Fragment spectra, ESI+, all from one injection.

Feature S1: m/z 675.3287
    m/z=86.096 int=34 id=C5H12N+
    m/z=129.099 int=34
    m/z=136.064 int=37 id=C7H8N2O+•
    m/z=199.071 int=33 id=C8H11N2O4+
    m/z=199.107 int=61 id=C9H15N2O3+
    m/z=205.099 int=32
    m/z=227.112 int=40 id=C8H19O7+
    m/z=241.130 int=147 id=C10H17N4O3+
    m/z=242.128 int=83 id=C14H16N3O+
    m/z=263.098 int=42
    m/z=269.125 int=37
    m/z=357.167 int=32
    m/z=441.150 int=46 id=C19H25N2O10+
    m/z=454.224 int=33
    m/z=511.258 int=33 id=C20H39N4O11+
    m/z=529.260 int=60
    m/z=546.294 int=107
    m/z=589.265 int=60
    m/z=619.274 int=45
    m/z=658.304 int=109 id=C27H44N7O12+ (NH3 lost)
    m/z=659.307 int=37
    m/z=675.334 int=1000 id=C27H47N8O12+ precursor
Interpretation: Tentative composition C27H47N8O12+. A better scan would help confirm this. Retention 1.4 min.
Structure candidates for C27H46N8O12 [M+H]+, most likely first: CC(C)CC(NC(=O)C(CCC(=O)O)NC(=O)C(N)CCCN=C(N)N)C(=O)NC(CCC(=O)O)C(=O)NC(CCC(=O)O)C(=O)O (9%) | CCC(C)C(NC(=O)C(CCC(=O)O)NC(=O)C(N)CCCNC(=N)N)C(=O)NC(CCC(=O)O)C(=O)NC(CCC(=O)O)C(=O)O (in silico) (3%) | not listed (88%)

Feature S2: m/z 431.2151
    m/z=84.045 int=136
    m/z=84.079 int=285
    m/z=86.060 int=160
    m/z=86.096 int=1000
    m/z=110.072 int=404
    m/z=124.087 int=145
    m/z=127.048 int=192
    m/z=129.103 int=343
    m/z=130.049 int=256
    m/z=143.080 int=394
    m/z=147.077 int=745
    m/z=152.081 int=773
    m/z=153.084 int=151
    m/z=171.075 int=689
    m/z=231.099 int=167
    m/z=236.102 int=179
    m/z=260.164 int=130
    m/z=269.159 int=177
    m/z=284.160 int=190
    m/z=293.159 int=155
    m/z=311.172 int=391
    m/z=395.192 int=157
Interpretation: Low-mass fragments fit 129.103 C6H13N2O+, 86.096 C5H12N+, 86.060 C4H8NO+. Commonly read as 86.096 (leucine or isoleucine immonium), though other structures fit. No formula scored well. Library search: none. Retention 1.4 min.

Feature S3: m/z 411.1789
    m/z=84.045 int=264 id=C4H6NO+
    m/z=84.081 int=893 id=C5H10N+
    m/z=102.054 int=223
    m/z=127.086 int=232 id=C6H11N2O+
    m/z=129.102 int=608 id=C6H13N2O+
    m/z=150.059 int=288
    m/z=150.090 int=1000
    m/z=155.083 int=348
    m/z=166.085 int=346
    m/z=180.098 int=332
    m/z=182.118 int=413 id=C10H16NO2+
    m/z=198.116 int=559 id=C13H14N2+•
    m/z=216.122 int=947 id=C10H18NO4+
    m/z=217.130 int=230
    m/z=228.067 int=329
    m/z=327.135 int=886
    m/z=329.150 int=232
    m/z=357.151 int=285
    m/z=372.156 int=230
    m/z=375.158 int=302 id=C16H27N2O6S+ (2 H2O lost)
    m/z=376.162 int=248
    m/z=409.204 int=327
Interpretation: C16H31N2O8S+; most likely C16H30N2O8S as [M+H]+. No structure assigned. A better scan would help confirm this. Retention 1.4 min.
Structure candidates for C16H30N2O8S [M+H]+, most likely first: CSCCC(NC(=O)C(NCC(=O)C(O)C(O)C(O)CO)C(C)C)C(=O)O (in silico) (7%) | CSCCC(NC(=O)C(NCC1(O)OCC(O)C(O)C1O)C(C)C)C(=O)O (in silico) (3%) | not listed (90%)

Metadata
Acquired on: maXis
This injection: extract: methanol; method: polar C18 reverse phase, positive ESI, maXis Q-ToF; run type: medium control; time: 72 h anaerobic incubation
Dataset: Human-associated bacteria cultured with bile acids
